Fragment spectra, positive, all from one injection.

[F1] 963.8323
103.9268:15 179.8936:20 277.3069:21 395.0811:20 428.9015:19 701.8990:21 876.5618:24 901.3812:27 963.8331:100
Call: Ion formula C61H112NaO6+; adduct and structure open. Another ion of the same compound would help confirm this. Much of the strong signal is not assigned to this ion.

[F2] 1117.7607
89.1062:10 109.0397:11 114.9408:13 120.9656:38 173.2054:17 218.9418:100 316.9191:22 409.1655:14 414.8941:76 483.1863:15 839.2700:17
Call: Not annotated.

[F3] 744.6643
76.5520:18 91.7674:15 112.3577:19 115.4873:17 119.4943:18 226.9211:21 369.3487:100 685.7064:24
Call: Tentatively the lipid CE 24:5 (C51H82O2, [M+NH4]+). Much of the strong signal is not assigned to this ion.

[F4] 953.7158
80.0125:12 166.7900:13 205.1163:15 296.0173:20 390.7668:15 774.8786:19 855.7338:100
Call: Precursor loses H3PO4 to 855.7338.

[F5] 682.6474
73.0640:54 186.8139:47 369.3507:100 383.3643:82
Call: Tentatively SE 28:1/18:1, CCCCCCCCC=CCCCCCCCC(=O)OC1CCC2(C)C(=CCC3C2CCC2(C)C(C(C)CCC(C)C(C)C)CCC32)C1 or a related isomer (C46H80O2, [M+NH4]+).
Candidates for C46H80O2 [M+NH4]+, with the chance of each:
- SE 28:1/18:1, CCCCCCCCC=CCCCCCCCC(=O)OC1CCC2(C)C(=CCC3C2CCC2(C)C(C(C)CCC(C)C(C)C)CCC32)C1: 0.12
- other: 0.88
Peak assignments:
- 73.0640 C4H9O+
- 369.3507 C27H45+
- 383.3643 C28H47+

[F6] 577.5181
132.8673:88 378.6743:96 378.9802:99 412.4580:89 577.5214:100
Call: Likely inorganic or metal-containing ion.

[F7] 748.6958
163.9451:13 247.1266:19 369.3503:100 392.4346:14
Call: Probably CE 24:3, C51H86O2, as [M+NH4]+.
Peak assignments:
- 369.3503 C27H45+

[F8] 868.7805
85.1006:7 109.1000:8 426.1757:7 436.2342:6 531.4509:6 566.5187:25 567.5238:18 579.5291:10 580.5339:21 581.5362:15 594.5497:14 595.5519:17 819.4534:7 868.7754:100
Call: Unassigned.

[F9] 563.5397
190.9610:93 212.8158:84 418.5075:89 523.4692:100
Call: Likely inorganic or metal-containing ion.

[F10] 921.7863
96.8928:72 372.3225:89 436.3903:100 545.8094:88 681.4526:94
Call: Ion formula C58H106NaO6+; adduct and structure open. Another ion of the same compound would help confirm this.

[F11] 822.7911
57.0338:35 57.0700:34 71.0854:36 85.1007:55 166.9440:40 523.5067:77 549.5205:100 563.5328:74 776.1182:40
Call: Tentative composition C52H104NO5+.
Peak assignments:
- 57.0338 C3H5O+
- 57.0700 C4H9+
- 71.0854 C5H11+
- 85.1007 C6H13+
- 523.5067 C34H67O3+
- 549.5205 C36H69O3+

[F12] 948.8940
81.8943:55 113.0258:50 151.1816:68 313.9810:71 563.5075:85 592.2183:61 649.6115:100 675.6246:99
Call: Ion formula C60H118NO6+; adduct and structure open.

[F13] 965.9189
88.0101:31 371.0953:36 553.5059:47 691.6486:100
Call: Tentative composition C60H121N2O6+. Another ion of the same compound would help confirm this.

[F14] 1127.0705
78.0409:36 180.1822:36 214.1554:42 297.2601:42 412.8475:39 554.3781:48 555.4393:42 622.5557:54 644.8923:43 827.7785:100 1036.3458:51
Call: Tentative composition C73H140NO6+.

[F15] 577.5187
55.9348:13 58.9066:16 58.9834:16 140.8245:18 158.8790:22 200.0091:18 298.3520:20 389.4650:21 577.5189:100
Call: Likely inorganic or metal-containing ion.

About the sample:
Sample origin: Homo sapiens
Acquired on: Thermo Q Exactive Orbitrap
Run details: extract: butanol-methanol 1:1; genotype: empty vector control; strain: CWR22res; material: prostate cancer cells; condition: CWR22res_EV; chromatography: Reversed phase; Acquity CSH C18 (100 x 2.1mm, 1.7um)
Data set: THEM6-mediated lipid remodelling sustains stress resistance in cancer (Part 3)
